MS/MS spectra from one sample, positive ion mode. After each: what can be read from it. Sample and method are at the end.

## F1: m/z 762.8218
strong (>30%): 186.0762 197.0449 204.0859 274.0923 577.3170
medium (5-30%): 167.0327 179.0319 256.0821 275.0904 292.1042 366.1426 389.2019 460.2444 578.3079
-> No confident formula. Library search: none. Eluted at 1.3 min.

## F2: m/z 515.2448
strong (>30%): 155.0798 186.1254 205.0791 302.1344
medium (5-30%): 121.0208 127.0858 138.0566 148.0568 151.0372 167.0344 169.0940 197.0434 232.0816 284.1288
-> C21H35N6O9+; most likely C21H34N6O9 as [M+H]+. No structure assigned. This scan alone may not settle the call. (p = 0.88). Eluted at 1.0 min.
Peaks: 127.0858: C6H11N2O+; 151.0372: C6H5N3O2+•; 155.0798: C5H9N5O+•; 197.0434: C9H9O5+; 302.1344: C12H20N3O6+
Chance of each structure for C21H34N6O9 [M+H]+: CC(C)C(NC(=O)C(N)CC(N)=O)C(=O)N1CCCC1C(=O)NCC(=O)NC(CCC(=O)O)C(=O)O (in silico): 17%; something else: 83%

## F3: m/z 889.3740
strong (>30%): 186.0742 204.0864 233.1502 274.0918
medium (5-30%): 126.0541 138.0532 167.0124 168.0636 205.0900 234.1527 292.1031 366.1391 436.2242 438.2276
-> Tentative composition C35H61N4O22+. (p = 0.71). Eluted at 1.1 min.
Peaks: 126.0541: C6H8NO2+; 138.0532: C5H6N4O+•; 168.0636: C6H8N4O2+•; 186.0742: C6H10N4O3+•; 204.0864: C8H14NO5+; 233.1502: C10H21N2O4+; 274.0918: C11H16NO7+; 292.1031: C11H18NO8+; 366.1391: C14H24NO10+; 438.2276: C26H32NO5+

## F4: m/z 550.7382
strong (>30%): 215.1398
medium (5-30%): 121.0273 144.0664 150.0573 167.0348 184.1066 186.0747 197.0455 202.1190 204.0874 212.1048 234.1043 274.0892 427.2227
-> No confident formula. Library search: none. Eluted at 1.0 min.

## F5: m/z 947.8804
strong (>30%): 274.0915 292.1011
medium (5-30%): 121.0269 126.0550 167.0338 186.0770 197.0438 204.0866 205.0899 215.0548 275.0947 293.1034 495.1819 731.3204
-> Fragments with one fitting formula: 126.0550 C6H8NO2+. No confident formula. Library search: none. Eluted at 1.1 min.

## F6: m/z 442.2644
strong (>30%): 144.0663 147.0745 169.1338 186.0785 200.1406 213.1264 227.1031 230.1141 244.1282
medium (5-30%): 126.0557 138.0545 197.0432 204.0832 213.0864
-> Fragments with one fitting formula: 169.1338 C9H17N2O+. No confident formula. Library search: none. Eluted at 1.2 min.

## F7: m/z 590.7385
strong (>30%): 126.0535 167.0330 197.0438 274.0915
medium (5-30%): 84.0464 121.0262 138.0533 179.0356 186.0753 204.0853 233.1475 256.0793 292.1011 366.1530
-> No confident formula. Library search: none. Eluted at 1.2 min.

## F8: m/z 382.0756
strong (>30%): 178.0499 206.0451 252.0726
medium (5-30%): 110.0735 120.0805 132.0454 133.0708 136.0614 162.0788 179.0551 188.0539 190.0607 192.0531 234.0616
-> Tentative composition C16H16NO10+. This scan alone may not settle the call. Eluted at 1.0 min.

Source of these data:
Sample origin: Mus musculus
Mass spectrometer: impact
Study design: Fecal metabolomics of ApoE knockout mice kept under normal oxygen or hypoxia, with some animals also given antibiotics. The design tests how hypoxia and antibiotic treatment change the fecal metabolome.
Genotype: ApoE knockout
Material: feces
Title: ApoE-Knockout Mice Hypoxia Antibiotics
MassIVE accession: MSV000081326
